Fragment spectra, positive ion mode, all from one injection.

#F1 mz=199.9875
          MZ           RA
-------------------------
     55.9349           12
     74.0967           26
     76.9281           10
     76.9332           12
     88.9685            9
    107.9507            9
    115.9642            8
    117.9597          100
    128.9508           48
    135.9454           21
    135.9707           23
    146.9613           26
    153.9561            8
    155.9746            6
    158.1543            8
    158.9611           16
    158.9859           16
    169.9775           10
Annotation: Reads as inorganic or metal-containing ion. Estimated probability 0.80. It comes off at 6.3 min.

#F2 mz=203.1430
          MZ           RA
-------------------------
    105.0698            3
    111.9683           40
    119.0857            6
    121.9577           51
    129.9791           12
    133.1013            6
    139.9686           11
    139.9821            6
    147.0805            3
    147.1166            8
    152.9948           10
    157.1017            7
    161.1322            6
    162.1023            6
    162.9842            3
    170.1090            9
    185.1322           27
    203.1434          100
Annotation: Tentative composition C14H19O+. The call may need more than this one scan. It comes off at 6.3 min.

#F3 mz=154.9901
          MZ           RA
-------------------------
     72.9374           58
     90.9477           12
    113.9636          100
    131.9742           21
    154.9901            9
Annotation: Reads as inorganic or metal-containing ion. Estimated probability 0.80. It comes off at 6.2 min.

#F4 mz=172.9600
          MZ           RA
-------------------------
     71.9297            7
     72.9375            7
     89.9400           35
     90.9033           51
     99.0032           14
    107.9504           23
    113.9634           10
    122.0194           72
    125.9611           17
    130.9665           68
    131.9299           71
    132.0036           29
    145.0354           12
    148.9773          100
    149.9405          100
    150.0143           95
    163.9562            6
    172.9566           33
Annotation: Reads as inorganic or metal-containing ion. Estimated probability 0.80. It comes off at 6.1 min.

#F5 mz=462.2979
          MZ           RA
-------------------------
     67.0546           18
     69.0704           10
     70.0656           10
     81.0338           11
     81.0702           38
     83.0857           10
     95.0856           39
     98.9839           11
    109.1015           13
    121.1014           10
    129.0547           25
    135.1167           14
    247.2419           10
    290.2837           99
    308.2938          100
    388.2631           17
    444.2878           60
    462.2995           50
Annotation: Probably LPE O-18:3, C23H44NO6P, as [M+H]+. Estimated probability 0.81. It comes off at 6.2 min.
Peaks:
- 67.0546 = C5H7+
- 69.0704 = C5H9+
- 70.0656 = C4H8N+
- 81.0338 = C5H5O+
- 81.0702 = C6H9+
- 83.0857 = C6H11+
- 95.0856 = C7H11+
- 98.9839 = H4O4P+
- 109.1015 = C8H13+
- 121.1014 = C9H13+
- 129.0547 = C6H9O3+
- 135.1167 = C10H15+
- 247.2419 = C18H31+
- 290.2837 = C20H36N+
- 308.2938 = C20H38NO+
- 444.2878 = C23H43NO5P+ loss of H2O
- 462.2995 = C23H45NO6P+ precursor

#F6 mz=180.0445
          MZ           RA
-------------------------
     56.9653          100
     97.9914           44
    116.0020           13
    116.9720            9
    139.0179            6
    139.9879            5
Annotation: Reads as calcium adduct ion (CaC6H10N3O+). Estimated probability 0.94. It comes off at 6.1 min.

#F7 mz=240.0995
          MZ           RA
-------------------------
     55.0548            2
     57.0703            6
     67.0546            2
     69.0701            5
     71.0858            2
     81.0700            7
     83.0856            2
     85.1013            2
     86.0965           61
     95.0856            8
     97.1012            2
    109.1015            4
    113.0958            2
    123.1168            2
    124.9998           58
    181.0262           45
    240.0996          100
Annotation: Composition C8H19NO5P+; not identified further. Estimated probability 1.00. It comes off at 6.1 min.
Structure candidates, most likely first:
- Glycero-3-phosphocholine, C[N+](C)(C)CCOP(=O)([O-])OCC(O)CO as [M+H-H2O]+ 0.30
- C[N+](C)(C)CCOP(=O)(O)OCCC=O as [M]+ 0.21
- C[N+](C)(C)CCOP(=O)([O-])OCC1CO1 as [M+H]+ 0.06
- 2-oxopropyl 2-(trimethylazaniumyl)ethyl phosphate, CC(=O)COP(=O)([O-])OCC[N+](C)(C)C as [M]+ 0.06
- something else 0.37
Peaks:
- 57.0703 = C4H9+
- 69.0701 = C5H9+
- 71.0858 = C5H11+
- 81.0700 = C6H9+
- 86.0965 = C5H12N+
- 95.0856 = C7H11+
- 109.1015 = C8H13+
- 124.9998 = C2H6O4P+
- 181.0262 = C5H10O5P+ loss of C3H9N
- 240.0996 = C8H19NO5P+ precursor

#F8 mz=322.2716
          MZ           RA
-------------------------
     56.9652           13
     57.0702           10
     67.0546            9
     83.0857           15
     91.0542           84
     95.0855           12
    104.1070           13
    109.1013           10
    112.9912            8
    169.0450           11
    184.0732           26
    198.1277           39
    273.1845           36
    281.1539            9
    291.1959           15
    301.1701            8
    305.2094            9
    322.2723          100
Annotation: Fragments with one fitting formula: 109.1013 C8H13+, 104.1070 C5H14NO+, 95.0855 C7H11+, 91.0542 C7H7+, 83.0857 C6H11+, 67.0546 C5H7+, 57.0702 C4H9+. Often a marker: 104.1070 (choline), 91.0542 (benzyl or tropylium); isomers are possible. It comes off at 6.4 min.

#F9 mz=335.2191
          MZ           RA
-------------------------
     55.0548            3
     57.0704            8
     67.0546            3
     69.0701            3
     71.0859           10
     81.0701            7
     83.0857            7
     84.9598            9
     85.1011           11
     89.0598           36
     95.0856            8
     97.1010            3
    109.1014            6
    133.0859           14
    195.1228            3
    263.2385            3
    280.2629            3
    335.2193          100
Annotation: Tentative composition C18H32NaO4+. Estimated probability 0.50. It comes off at 6.4 min.
Peaks:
- 55.0548 = C4H7+
- 57.0704 = C4H9+
- 67.0546 = C5H7+
- 69.0701 = C5H9+
- 71.0859 = C5H11+
- 81.0701 = C6H9+
- 83.0857 = C6H11+
- 85.1011 = C6H13+
- 95.0856 = C7H11+
- 97.1010 = C7H13+
- 109.1014 = C8H13+
- 335.2193 = C18H32NaO4+ precursor

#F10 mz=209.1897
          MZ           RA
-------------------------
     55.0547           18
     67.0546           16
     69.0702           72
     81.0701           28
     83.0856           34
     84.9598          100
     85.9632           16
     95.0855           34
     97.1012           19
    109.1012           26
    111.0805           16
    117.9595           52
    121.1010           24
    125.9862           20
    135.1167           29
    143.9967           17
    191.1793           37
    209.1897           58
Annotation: Composition C14H25O+; not identified further. Estimated probability 1.00. It comes off at 6.2 min.
Peaks:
- 55.0547 = C4H7+
- 67.0546 = C5H7+
- 69.0702 = C5H9+
- 81.0701 = C6H9+
- 83.0856 = C6H11+
- 95.0855 = C7H11+
- 97.1012 = C7H13+
- 109.1012 = C8H13+
- 111.0805 = C7H11O+ loss of C7H14
- 121.1010 = C9H13+ loss of C5H12O
- 135.1167 = C10H15+ loss of C4H10O
- 191.1793 = C14H23+ loss of H2O
- 209.1897 = C14H25O+ precursor

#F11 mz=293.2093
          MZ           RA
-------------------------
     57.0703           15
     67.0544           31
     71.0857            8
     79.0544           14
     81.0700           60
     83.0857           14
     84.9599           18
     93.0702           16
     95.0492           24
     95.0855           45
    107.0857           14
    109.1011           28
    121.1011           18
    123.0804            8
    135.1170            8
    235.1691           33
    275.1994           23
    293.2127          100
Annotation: Candidate ion formulas, none certain: C16H30NaO3+ (86% of fragment height). Mass differences fit H2O to 275.1994. Fragments with one fitting formula: 123.0804 C8H11O+, 121.1011 C9H13+, 109.1011 C8H13+, 95.0855 C7H11+, 95.0492 C6H7O+, 93.0702 C7H9+, 83.0857 C6H11+, 81.0700 C6H9+, 79.0544 C6H7+, 71.0857 C5H11+, 67.0544 C5H7+, 57.0703 C4H9+. It comes off at 6.4 min.

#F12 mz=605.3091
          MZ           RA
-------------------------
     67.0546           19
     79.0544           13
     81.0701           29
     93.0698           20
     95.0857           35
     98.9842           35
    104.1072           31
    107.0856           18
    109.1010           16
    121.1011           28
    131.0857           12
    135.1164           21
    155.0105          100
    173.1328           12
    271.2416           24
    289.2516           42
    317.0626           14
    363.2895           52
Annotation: Tentative composition C29H50O11P+. Estimated probability 0.71. It comes off at 6.1 min.
Peaks:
- 67.0546 = C5H7+
- 79.0544 = C6H7+
- 81.0701 = C6H9+
- 93.0698 = C7H9+
- 95.0857 = C7H11+
- 98.9842 = H4O4P+
- 107.0856 = C8H11+
- 109.1010 = C8H13+
- 121.1011 = C9H13+
- 131.0857 = C10H11+
- 135.1164 = C10H15+
- 155.0105 = C3H8O5P+
- 173.1328 = C13H17+
- 271.2416 = C20H31+
- 289.2516 = C20H33O+
- 317.0626 = C9H18O10P+
- 363.2895 = C23H39O3+

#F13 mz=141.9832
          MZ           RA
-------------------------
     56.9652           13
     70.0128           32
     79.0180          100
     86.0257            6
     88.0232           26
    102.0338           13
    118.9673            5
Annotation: Fragments with one fitting formula: 79.0180 C5H3O+. It comes off at 6.3 min.

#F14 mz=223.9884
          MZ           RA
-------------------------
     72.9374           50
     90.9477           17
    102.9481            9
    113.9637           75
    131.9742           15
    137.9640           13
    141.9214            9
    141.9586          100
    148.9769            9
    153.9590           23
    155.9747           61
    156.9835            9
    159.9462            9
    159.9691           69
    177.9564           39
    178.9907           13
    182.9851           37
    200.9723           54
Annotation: Reads as inorganic or metal-containing ion. Estimated probability 0.80. It comes off at 6.2 min.

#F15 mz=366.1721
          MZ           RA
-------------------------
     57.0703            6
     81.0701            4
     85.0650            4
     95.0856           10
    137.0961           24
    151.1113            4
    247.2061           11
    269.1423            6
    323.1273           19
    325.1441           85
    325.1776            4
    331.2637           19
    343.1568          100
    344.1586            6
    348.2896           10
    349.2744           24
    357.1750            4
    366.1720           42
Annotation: Fragments with one fitting formula: 137.0961 C9H13O+, 95.0856 C7H11+, 57.0703 C4H9+. It comes off at 6.4 min.

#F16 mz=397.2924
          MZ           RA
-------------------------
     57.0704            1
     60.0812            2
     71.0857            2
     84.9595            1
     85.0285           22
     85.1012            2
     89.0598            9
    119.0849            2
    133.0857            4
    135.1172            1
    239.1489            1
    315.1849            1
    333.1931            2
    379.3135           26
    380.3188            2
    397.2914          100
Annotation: Fragments with one fitting formula: 133.0857 C6H13O3+, 119.0849 C9H11+, 89.0598 C4H9O2+, 85.1012 C6H13+, 85.0285 C4H5O2+, 71.0857 C5H11+, 60.0812 C3H10N+. Often a marker: 89.0598 (polyethylene glycol unit), 85.0285 (the acylcarnitine marker); isomers are possible. It comes off at 6.3 min.

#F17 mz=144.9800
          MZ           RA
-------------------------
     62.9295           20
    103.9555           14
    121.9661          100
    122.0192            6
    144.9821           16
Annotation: Reads as inorganic or metal-containing ion. A better scan would help confirm this. Estimated probability 0.78. It comes off at 6.2 min.

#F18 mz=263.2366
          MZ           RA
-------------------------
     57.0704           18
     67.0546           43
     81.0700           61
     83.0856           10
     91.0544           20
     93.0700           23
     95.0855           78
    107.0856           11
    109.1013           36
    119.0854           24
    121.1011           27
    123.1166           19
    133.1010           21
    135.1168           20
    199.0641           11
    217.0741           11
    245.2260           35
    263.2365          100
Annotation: Composition C18H31O+; not identified further. Estimated probability 1.00. It comes off at 6.2 min.
Peaks:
- 57.0704 = C4H9+
- 67.0546 = C5H7+
- 81.0700 = C6H9+
- 83.0856 = C6H11+
- 91.0544 = C7H7+
- 93.0700 = C7H9+
- 95.0855 = C7H11+
- 107.0856 = C8H11+
- 109.1013 = C8H13+
- 119.0854 = C9H11+
- 121.1011 = C9H13+
- 123.1166 = C9H15+
- 133.1010 = C10H13+
- 135.1168 = C10H15+
- 245.2260 = C18H29+ loss of H2O
- 263.2365 = C18H31O+ precursor

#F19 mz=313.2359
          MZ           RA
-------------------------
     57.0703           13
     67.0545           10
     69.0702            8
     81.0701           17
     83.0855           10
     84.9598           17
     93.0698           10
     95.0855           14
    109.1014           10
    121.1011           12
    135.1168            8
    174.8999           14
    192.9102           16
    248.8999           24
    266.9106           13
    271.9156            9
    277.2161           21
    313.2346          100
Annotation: Mass differences fit 2 H2O to 277.2161. Fragments with one fitting formula: 135.1168 C10H15+, 121.1011 C9H13+, 109.1014 C8H13+, 95.0855 C7H11+, 93.0698 C7H9+, 83.0855 C6H11+, 81.0701 C6H9+, 69.0702 C5H9+, 67.0545 C5H7+, 57.0703 C4H9+. It comes off at 6.3 min.

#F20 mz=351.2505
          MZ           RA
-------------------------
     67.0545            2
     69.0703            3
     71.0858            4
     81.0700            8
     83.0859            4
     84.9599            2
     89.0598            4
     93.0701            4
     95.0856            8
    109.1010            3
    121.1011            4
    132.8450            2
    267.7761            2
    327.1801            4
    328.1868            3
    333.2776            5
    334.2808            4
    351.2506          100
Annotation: C19H36NaO4+; most likely C19H36O4 as [M+Na]+. No structure assigned. A better scan would help confirm this. Estimated probability 0.87. It comes off at 6.3 min.
Peaks:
- 67.0545 = C5H7+
- 69.0703 = C5H9+
- 71.0858 = C5H11+
- 81.0700 = C6H9+
- 83.0859 = C6H11+
- 93.0701 = C7H9+
- 95.0856 = C7H11+
- 109.1010 = C8H13+
- 121.1011 = C9H13+
- 351.2506 = C19H36NaO4+ precursor

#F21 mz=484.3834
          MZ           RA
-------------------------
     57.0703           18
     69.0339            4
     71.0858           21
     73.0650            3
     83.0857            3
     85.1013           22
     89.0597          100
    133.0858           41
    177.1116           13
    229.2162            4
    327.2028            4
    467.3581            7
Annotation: [M+NH4]+ of C24H50O8; a weak lead is CCCCCCCCCCOCCOCCOCCOCCOCCOCCOCCO or something close to it. Estimated probability 0.67. It comes off at 6.3 min.
Structure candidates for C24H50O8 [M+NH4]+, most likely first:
- CCCCCCCCCCOCCOCCOCCOCCOCCOCCOCCO 0.67
- something else 0.33
Peaks:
- 57.0703 = C4H9+
- 71.0858 = C5H11+
- 85.1013 = C6H13+
- 89.0597 = C4H9O2+
- 133.0858 = C6H13O3+
- 177.1116 = C8H17O4+
- 467.3581 = C24H51O8+ loss of NH3

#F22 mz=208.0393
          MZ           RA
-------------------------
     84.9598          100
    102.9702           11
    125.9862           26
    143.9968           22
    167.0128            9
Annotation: Reads as calcium adduct ion (CaC7H10N3O2+). Estimated probability 0.80. It comes off at 6.4 min.

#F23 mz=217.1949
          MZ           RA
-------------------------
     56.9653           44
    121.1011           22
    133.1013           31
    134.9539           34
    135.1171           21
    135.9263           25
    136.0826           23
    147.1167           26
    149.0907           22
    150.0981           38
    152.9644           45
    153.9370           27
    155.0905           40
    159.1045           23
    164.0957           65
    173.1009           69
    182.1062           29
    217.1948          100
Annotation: Tentative composition C16H25+. The call may need more than this one scan. Much of the strong signal is not assigned to this ion. It comes off at 6.4 min.

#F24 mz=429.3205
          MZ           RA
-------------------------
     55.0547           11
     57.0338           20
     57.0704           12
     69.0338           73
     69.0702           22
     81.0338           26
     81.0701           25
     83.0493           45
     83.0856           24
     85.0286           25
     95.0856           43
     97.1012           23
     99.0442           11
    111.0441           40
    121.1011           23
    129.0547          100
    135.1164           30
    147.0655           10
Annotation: [M+H]+ of C24H44O6; a weak lead is Sorbitan monooleate, CCCCCCCCC=CCCCCCCCC(=O)OCC(O)C1OCC(O)C1O or something close to it. Class: Fatty Acyls. Estimated probability 0.52. It comes off at 6.2 min.
Structure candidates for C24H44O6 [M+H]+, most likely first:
- Sorbitan monooleate, CCCCCCCCC=CCCCCCCCC(=O)OCC(O)C1OCC(O)C1O 0.38
- CCCCCCCCC=CCCCCCCCC(=O)OC(CO)C1OCC(O)C1O 0.05
- something else 0.57
Peaks:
- 55.0547 = C4H7+
- 57.0338 = C3H5O+
- 57.0704 = C4H9+
- 69.0338 = C4H5O+
- 69.0702 = C5H9+
- 81.0338 = C5H5O+
- 81.0701 = C6H9+
- 83.0493 = C5H7O+
- 83.0856 = C6H11+
- 85.0286 = C4H5O2+
- 95.0856 = C7H11+
- 97.1012 = C7H13+
- 99.0442 = C5H7O2+
- 111.0441 = C6H7O2+
- 121.1011 = C9H13+
- 129.0547 = C6H9O3+
- 135.1164 = C10H15+
- 147.0655 = C6H11O4+

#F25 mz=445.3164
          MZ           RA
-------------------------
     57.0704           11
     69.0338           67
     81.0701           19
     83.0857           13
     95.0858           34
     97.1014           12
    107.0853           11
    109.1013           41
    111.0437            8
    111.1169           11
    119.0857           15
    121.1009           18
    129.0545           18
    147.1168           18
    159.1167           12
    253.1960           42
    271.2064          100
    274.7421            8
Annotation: Tentative composition C24H45O7+. A better scan would help confirm this. Estimated probability 0.70. It comes off at 6.1 min.
Structure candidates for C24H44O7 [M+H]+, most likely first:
- CCCCCCC(O)CC=CCCCCCCCC(=O)OC(CO)C1OCC(O)C1O 0.06
- something else 0.94
Peaks:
- 57.0704 = C4H9+
- 69.0338 = C4H5O+
- 81.0701 = C6H9+
- 83.0857 = C6H11+
- 95.0858 = C7H11+
- 97.1014 = C7H13+
- 107.0853 = C8H11+
- 109.1013 = C8H13+
- 111.0437 = C6H7O2+
- 111.1169 = C8H15+
- 119.0857 = C9H11+
- 121.1009 = C9H13+
- 129.0545 = C6H9O3+
- 147.1168 = C11H15+
- 159.1167 = C12H15+

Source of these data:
Species: Mus musculus
Mass spectrometer: Q Exactive
Method: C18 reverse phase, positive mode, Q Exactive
Material: serum
Treatment: control (no sleep deprivation)
Strain: C57BL/6N
Health: healthy
Extract: methanol-water (4:1)
Dataset: ONR Primary - plasma
